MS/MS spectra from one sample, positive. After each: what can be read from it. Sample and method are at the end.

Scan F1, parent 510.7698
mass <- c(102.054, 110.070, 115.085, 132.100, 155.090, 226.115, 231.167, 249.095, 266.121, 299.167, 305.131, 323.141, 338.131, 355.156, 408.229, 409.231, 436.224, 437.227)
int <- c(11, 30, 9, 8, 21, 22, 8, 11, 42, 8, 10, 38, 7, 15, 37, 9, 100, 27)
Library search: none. No formula scored well. Fragments with one fitting formula: 115.085 C5H11N2O+, 102.054 C4H8NO2+. RT 196 s.

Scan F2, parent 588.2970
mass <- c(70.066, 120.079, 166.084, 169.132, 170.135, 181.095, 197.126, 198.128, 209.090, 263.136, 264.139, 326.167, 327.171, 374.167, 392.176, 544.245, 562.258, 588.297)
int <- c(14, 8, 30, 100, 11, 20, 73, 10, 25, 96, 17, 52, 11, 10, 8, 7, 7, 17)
Likely CC(C)C(NC(=O)C1CCCN1)C(=O)NC(CCC(=O)O)C(=O)N1CCCC1C(=O)NC(Cc1ccccc1)C(=O)O or a close isomer (C29H41N5O8, [M+H]+). RT 197 s.
Candidates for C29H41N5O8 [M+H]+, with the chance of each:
  CC(C)C(NC(=O)C1CCCN1)C(=O)NC(CCC(=O)O)C(=O)N1CCCC1C(=O)NC(Cc1ccccc1)C(=O)O (0.79)
  not listed (0.21)
Fragment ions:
  70.066: C4H8N+
  120.079: C8H10N+
  392.176: C14H26N5O8+ loss of C15H16
  588.297: C29H42N5O8+ precursor

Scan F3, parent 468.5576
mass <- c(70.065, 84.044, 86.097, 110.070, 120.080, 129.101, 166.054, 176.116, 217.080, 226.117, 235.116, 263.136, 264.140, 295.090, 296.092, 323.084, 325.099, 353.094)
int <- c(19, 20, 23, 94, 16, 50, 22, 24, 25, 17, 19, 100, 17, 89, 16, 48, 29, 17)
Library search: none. No formula scored well. Fragments with one fitting formula: 86.097 C5H12N+, 84.044 C4H6NO+, 70.065 C4H8N+. RT 199 s.

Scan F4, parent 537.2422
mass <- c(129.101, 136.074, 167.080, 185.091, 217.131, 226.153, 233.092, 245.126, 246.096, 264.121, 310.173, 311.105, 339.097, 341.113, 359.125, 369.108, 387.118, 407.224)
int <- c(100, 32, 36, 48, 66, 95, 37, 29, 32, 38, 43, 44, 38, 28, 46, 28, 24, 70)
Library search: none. No formula scored well. RT 199 s.

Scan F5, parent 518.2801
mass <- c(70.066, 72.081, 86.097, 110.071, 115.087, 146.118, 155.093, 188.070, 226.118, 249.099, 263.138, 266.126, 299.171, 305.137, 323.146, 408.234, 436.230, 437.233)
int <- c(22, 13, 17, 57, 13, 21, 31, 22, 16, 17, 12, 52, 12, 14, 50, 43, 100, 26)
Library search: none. No formula scored well. Fragments with one fitting formula: 146.118 C7H16NO2+, 115.087 C5H11N2O+, 86.097 C5H12N+, 72.081 C4H10N+. RT 214 s.

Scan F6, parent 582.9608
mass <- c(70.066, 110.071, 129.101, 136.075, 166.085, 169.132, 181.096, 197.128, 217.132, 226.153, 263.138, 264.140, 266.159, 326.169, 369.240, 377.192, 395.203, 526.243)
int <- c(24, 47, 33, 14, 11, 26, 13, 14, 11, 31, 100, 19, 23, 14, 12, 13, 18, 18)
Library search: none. No formula scored well. Fragments with one fitting formula: 70.066 C4H8N+. RT 219 s.

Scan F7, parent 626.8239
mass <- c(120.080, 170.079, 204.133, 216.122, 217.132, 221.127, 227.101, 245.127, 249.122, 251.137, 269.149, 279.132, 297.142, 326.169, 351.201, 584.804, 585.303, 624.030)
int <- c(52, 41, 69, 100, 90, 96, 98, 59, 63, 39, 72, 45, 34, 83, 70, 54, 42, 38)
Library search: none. No formula scored well. Fragments with one fitting formula: 120.080 C8H10N+. RT 220 s.

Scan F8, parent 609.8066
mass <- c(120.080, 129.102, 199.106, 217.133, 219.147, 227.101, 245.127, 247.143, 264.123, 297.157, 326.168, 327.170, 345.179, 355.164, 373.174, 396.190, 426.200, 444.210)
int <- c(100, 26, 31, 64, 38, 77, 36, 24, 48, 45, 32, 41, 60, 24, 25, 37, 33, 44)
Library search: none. No formula scored well. Fragments with one fitting formula: 120.080 C8H10N+. RT 223 s.

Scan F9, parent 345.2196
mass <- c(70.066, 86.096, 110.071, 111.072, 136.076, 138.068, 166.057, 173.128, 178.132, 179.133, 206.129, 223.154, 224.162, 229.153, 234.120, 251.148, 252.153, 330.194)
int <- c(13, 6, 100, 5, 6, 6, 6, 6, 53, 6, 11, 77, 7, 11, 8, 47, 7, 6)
Likely magnesium adduct ion: MgC13H34N2O5Na+. RT 226 s.

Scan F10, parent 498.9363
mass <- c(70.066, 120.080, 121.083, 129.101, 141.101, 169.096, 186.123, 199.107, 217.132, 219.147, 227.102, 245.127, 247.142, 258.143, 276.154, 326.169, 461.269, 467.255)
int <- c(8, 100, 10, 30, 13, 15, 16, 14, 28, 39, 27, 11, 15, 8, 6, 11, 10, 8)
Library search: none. No formula scored well. Fragments with one fitting formula: 120.080 C8H10N+, 70.066 C4H8N+. RT 227 s.

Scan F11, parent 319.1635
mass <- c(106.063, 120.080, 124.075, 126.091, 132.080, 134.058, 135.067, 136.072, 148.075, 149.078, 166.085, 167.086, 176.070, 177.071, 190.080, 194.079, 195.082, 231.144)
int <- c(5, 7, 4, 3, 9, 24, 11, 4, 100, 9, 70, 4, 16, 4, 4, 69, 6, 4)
Likely formula C17H22N2O4 ([M+H]+, ion C17H23N2O4+). RT 229 s.
Fragment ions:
  120.080: C8H10N+ loss of C9H13NO4
  132.080: C9H10N+ loss of C8H13NO4
  148.075: C9H10NO+ loss of C8H13NO3
  166.085: C9H12NO2+ loss of C8H11NO2
  167.086: C13H11+ loss of C4H12N2O4
  176.070: C10H10NO2+ loss of C7H13NO2
  194.079: C10H12NO3+ loss of C7H11NO

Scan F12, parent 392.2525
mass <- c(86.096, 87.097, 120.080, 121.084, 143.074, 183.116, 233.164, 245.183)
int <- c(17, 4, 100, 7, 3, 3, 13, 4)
[M+H]+ of C21H33N3O4; a weak lead is Phe-Leu-Ile, CCC(C)C(NC(=O)C(CC(C)C)NC(=O)C(N)Cc1ccccc1)C(=O)O or something close to it. RT 230 s.
Fragment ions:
  86.096: C5H12N+
  120.080: C8H10N+
  233.164: C14H21N2O+ loss of C7H13NO3
  245.183: C12H25N2O3+ loss of C9H9NO

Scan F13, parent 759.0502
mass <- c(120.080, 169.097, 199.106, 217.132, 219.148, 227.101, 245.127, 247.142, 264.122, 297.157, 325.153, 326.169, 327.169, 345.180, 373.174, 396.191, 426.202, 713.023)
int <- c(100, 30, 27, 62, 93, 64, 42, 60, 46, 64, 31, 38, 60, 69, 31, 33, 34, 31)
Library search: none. No formula scored well. Fragments with one fitting formula: 120.080 C8H10N+. RT 237 s.

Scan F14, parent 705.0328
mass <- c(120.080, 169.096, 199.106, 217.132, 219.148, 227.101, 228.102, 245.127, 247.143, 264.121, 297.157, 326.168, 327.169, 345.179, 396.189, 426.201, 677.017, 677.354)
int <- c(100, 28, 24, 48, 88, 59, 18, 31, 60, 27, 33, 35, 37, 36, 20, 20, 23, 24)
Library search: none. No formula scored well. RT 238 s.

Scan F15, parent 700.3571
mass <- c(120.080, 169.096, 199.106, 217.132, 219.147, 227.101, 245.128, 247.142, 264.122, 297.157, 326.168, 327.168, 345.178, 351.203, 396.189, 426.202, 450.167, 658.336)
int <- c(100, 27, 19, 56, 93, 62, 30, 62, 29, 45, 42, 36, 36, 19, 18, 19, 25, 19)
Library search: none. No formula scored well. Fragments with one fitting formula: 120.080 C8H10N+. RT 240 s.

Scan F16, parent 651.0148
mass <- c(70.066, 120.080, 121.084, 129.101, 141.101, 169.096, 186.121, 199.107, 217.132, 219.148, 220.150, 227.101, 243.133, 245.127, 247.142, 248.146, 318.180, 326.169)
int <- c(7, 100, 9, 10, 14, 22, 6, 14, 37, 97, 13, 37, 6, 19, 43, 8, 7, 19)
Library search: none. No formula scored well. Fragments with one fitting formula: 120.080 C8H10N+, 70.066 C4H8N+. RT 242 s.

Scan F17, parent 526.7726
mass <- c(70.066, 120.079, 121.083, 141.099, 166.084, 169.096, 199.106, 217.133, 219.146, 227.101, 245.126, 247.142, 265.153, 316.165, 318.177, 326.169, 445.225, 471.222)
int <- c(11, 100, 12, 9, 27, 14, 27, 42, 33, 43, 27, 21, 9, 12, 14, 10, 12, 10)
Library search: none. No formula scored well. Fragments with one fitting formula: 70.066 C4H8N+. RT 268 s.

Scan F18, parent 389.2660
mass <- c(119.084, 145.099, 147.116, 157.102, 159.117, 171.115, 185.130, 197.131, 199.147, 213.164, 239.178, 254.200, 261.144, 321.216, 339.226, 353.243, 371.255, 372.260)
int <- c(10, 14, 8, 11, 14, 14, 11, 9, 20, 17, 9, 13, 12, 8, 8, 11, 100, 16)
[M+H-2H2O]+ of C24H40O6; a weak lead is CC(CCC(=O)OO)C1CCC2C3C(O)CC4CC(O)CCC4(C)C3CC(O)C12C or something close to it. RT 271 s.
Candidates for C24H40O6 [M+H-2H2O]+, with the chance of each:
  CC(CCC(=O)OO)C1CCC2C3C(O)CC4CC(O)CCC4(C)C3CC(O)C12C (0.20)
  CC(CCC(=O)O)C1(O)CCC2C3C(O)CC4CC(O)CCC4(C)C3CC(O)C21C (0.08)
  alpha-Phocaecholic acid, CC(CC(O)C(=O)O)C1CCC2C3C(O)CC4CC(O)CCC4(C)C3CC(O)C12C (0.07)
  CC12CCC(O)CC1CC(O)C1C2CC(O)C2(C)C(C(CO)CCC(=O)O)CCC12 (in silico) (0.03)
  not listed (0.62)
Fragment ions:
  119.084: C9H11+
  147.116: C11H15+
  157.102: C12H13+
  159.117: C12H15+
  171.115: C13H15+
  197.131: C15H17+ loss of C9H20O4
  199.147: C15H19+ loss of C9H18O4
  213.164: C16H21+ loss of C8H16O4
  239.178: C18H23+ loss of C6H14O4
  371.255: C24H35O3+ loss of H2O

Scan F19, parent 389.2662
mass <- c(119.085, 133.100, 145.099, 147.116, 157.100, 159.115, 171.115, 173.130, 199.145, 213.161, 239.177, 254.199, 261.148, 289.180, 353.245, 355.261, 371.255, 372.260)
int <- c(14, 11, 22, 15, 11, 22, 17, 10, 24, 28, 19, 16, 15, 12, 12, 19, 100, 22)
[M+H-2H2O]+ of C24H40O6; a weak lead is CC(CCC(=O)OO)C1CCC2C3C(O)CC4CC(O)CCC4(C)C3CC(O)C12C or something close to it. RT 273 s.
Candidates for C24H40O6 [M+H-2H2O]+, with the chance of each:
  alpha-Phocaecholic acid, CC(CC(O)C(=O)O)C1CCC2C3C(O)CC4CC(O)CCC4(C)C3CC(O)C12C (0.25)
  CC(CCC(=O)OO)C1CCC2C3C(O)CC4CC(O)CCC4(C)C3CC(O)C12C (0.16)
  CC(CC(O)C(=O)O)C1CC(O)C2C3C(O)CC4CC(O)CCC4(C)C3CCC12C (0.04)
  not listed (0.55)
Fragment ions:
  119.085: C9H11+
  133.100: C10H13+
  145.099: C11H13+
  147.116: C11H15+
  157.100: C12H13+
  159.115: C12H15+
  171.115: C13H15+
  213.161: C16H21+ loss of C8H16O4
  239.177: C18H23+ loss of C6H14O4
  261.148: C16H21O3+ loss of C8H16O
  289.180: C18H25O3+ loss of C6H12O
  353.245: C24H33O2+ loss of 2 H2O
  371.255: C24H35O3+ loss of H2O

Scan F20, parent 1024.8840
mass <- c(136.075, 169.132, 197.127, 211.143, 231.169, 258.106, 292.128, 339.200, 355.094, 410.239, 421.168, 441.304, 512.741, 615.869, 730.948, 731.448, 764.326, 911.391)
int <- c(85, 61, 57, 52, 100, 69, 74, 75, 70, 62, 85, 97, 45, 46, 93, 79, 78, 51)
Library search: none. No formula scored well. RT 304 s.

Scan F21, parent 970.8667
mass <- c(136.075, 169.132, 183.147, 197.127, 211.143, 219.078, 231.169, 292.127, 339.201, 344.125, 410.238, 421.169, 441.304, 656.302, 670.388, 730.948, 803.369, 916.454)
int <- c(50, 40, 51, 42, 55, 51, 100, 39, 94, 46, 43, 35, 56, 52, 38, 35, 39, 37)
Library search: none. No formula scored well. RT 307 s.

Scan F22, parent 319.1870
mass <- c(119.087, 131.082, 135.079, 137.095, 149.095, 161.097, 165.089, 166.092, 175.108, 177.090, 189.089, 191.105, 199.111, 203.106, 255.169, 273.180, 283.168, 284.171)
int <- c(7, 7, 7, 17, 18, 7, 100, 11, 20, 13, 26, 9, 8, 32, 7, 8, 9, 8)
Composition C19H27O4+; not identified further. A better scan would help confirm this. Some main peaks are unassigned, so the spectrum may be mixed. RT 311 s.

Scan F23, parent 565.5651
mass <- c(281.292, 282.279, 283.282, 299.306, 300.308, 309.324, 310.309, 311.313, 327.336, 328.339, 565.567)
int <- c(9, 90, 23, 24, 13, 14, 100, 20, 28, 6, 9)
Likely N-[2-(hexadecanoylamino)ethyl]octadecanamide, CCCCCCCCCCCCCCCCCC(=O)NCCNC(=O)CCCCCCCCCCCCCCC or a close isomer (C36H72N2O2, [M+H]+). RT 568 s.
Candidates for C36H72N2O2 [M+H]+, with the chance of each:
  N-[2-(hexadecanoylamino)ethyl]octadecanamide, CCCCCCCCCCCCCCCCCC(=O)NCCNC(=O)CCCCCCCCCCCCCCC (0.73)
  not listed (0.27)
Fragment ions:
  281.292: C18H37N2+
  282.279: C18H36NO+
  299.306: C18H39N2O+
  309.324: C20H41N2+
  310.309: C20H40NO+
  327.336: C20H43N2O+
  565.567: C36H73N2O2+ precursor

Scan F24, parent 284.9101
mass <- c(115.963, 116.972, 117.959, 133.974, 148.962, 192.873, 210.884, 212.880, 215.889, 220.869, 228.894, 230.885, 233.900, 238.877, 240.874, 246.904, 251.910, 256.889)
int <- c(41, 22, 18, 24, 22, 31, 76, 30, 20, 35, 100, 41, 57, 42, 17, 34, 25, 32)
Reads as inorganic or metal-containing ion. RT 631 s.

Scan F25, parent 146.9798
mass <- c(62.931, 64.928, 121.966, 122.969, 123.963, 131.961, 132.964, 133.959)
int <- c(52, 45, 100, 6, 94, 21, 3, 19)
Reads as inorganic or metal-containing ion. RT 726 s.

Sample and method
Organism: Mus musculus
Instrument: impact
Method: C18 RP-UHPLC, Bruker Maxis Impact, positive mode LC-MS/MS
Tags: GNPS, Metabolomics, mus musculus
